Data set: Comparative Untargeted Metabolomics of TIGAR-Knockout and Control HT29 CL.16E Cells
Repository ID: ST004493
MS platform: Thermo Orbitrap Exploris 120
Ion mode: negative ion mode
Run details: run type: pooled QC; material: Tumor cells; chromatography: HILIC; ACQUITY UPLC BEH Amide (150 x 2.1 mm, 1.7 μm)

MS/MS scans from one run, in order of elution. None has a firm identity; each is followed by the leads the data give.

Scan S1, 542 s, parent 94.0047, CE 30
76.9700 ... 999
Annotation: The ion is C3N3O-. This ion alone may not settle the call. Much of the strong signal is not assigned to this ion.

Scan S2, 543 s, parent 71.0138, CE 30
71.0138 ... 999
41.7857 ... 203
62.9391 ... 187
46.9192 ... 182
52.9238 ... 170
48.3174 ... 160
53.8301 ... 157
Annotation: Tentative composition C3H3O2-. Much of the strong signal is not assigned to this ion.

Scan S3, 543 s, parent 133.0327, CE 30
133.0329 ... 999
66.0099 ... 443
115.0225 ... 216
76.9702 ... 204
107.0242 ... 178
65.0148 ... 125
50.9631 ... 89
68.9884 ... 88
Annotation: Possibly a dimer of the ion at 66.0099. Losses from the precursor: H2O to 115.0225, C4H8 to 76.9702. Formula: undetermined. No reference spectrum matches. The spectrum may be mixed.

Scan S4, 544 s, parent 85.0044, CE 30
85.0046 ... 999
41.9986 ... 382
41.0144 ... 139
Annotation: Tentative composition C2HN2O2-. Confidence 0.72. The spectrum may be mixed.
Assigned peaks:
41.9986 CNO- loss of HNCO
85.0046 C2HN2O2- (precursor)

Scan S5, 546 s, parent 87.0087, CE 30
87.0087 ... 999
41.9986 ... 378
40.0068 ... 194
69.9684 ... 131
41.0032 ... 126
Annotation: Tentative composition C3H3O3-. The spectrum may be mixed.

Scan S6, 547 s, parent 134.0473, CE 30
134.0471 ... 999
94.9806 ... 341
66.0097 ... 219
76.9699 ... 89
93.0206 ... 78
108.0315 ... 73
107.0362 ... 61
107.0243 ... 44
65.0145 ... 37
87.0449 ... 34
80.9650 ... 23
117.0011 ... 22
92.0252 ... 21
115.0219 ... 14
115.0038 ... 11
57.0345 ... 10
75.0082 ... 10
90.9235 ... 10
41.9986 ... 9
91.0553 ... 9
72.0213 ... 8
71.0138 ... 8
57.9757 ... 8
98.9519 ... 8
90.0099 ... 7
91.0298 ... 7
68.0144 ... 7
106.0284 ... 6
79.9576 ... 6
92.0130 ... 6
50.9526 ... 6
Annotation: The ion is C5H4N5-. Confidence 1.00.
Assigned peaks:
65.0145 C3HN2- loss of C2H3N3
92.0252 C4H2N3- loss of CH2N2
107.0362 C4H3N4- loss of HCN
134.0471 C5H4N5- (precursor)

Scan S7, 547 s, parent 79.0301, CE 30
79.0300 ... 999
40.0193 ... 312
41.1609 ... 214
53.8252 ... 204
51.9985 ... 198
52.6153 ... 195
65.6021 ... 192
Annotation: The ion is C4H3N2-. This ion alone may not settle the call. The spectrum may be mixed.

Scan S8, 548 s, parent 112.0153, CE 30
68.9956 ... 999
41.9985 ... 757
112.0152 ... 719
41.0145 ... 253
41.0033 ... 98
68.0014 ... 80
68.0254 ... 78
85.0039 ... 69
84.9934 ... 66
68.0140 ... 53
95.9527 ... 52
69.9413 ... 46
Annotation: C3H2N3O2-; most likely C3H3N3O2 as [M-H]-. No structure assigned. Confidence 0.99. The spectrum may be mixed.
Assigned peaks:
41.0033 C2HO- loss of CHN3O
41.9985 CNO- loss of C2H2N2O
85.0039 C2HN2O2- loss of HCN
112.0152 C3H2N3O2- (precursor)
Ranked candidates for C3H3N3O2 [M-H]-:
0.05 2H-1,2,4-triazine-3,5-dione, O=c1cn[nH]c(=O)[nH]1
0.05 2-amino-1H-imidazole-4,5-dione, NC1=NC(=O)C(=O)N1
0.05 1H-1,3,5-triazine-2,4-dione, O=c1nc[nH]c(=O)[nH]1
0.85 other

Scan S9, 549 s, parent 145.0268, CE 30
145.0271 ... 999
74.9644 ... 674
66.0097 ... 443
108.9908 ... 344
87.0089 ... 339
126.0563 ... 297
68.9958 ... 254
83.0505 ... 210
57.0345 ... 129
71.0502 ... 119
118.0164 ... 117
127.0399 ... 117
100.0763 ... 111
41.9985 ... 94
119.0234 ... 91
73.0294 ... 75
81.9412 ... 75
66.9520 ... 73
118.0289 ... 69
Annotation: Fragments with one fitting formula: 87.0089 C3H3O3-, 73.0294 C3H5O2-, 57.0345 C3H5O-. Formula: undetermined. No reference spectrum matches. The spectrum may be mixed.

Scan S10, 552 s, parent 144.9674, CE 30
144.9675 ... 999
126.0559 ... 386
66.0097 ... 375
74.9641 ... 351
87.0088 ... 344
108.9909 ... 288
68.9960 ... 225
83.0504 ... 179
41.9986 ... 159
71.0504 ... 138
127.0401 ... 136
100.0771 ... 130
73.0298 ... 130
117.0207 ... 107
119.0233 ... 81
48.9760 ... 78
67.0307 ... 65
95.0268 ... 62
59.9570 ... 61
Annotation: C3HClF3O-; most likely C3H2ClF3O as [M-H]-. No structure assigned. The spectrum may be mixed.

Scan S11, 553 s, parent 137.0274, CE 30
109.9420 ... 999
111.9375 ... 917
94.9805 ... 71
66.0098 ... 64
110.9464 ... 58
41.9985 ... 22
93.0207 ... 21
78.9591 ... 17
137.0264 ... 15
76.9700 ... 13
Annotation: Likely inorganic or metal-containing ion. Confidence 0.80. The spectrum may be mixed.

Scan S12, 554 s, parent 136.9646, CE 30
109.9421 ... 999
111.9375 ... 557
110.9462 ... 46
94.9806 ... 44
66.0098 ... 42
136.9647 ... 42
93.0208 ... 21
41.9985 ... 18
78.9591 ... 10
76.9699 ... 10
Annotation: Likely inorganic or metal-containing ion. Confidence 0.80. The spectrum may be mixed.

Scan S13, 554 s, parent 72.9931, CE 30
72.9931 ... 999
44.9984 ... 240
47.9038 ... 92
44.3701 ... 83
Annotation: The ion is C2HO3-. May be an in-source fragment. Confidence 0.94.
Assigned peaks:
44.9984 CHO2- loss of CO
72.9931 C2HO3- (precursor)

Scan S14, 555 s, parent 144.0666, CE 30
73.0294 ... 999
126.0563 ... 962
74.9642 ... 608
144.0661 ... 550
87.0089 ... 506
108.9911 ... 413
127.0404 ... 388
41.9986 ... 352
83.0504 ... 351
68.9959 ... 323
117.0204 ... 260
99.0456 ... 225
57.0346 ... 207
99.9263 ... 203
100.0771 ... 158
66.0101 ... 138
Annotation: C6H10NO3-; most likely C6H11NO3 as [M-H]-. No structure assigned. Confidence 0.89. The spectrum may be mixed.
Assigned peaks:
41.9986 CNO- loss of C5H10O2
57.0346 C3H5O- loss of C3H5NO2
73.0294 C3H5O2- loss of C3H5NO
83.0504 C5H7O- loss of CH3NO2
87.0089 C3H3O3- loss of C3H7N
99.0456 C5H7O2- loss of CH3NO
100.0771 C5H10NO- loss of CO2
126.0563 C6H8NO2- loss of H2O
127.0404 C6H7O3- loss of NH3
144.0661 C6H10NO3- (precursor)
Ranked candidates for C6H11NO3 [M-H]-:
0.15 Allysine, NC(CCCC=O)C(=O)O
0.08 3-amino-2-methyl-4-oxopentanoic acid, CC(=O)C(N)C(C)C(=O)O
0.06 5-oxo-norleucine, CC(=O)CCC(N)C(=O)O
0.03 5-amino-4-oxohexanoic acid, CC(N)C(=O)CCC(=O)O
0.68 other

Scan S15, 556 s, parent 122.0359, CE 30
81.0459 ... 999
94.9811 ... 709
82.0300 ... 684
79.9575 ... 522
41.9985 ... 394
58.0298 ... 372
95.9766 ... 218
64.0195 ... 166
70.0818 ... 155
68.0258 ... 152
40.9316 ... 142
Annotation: Fragments with one fitting formula: 68.0258 C2H2N3-, 64.0195 C4H2N-, 58.0298 C2H4NO-. Formula: undetermined. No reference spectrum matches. The spectrum may be mixed.

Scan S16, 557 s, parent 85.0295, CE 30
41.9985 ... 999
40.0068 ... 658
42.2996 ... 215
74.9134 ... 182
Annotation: Tentative composition C4H5O2-. Much of the strong signal is not assigned to this ion. The spectrum may be mixed.
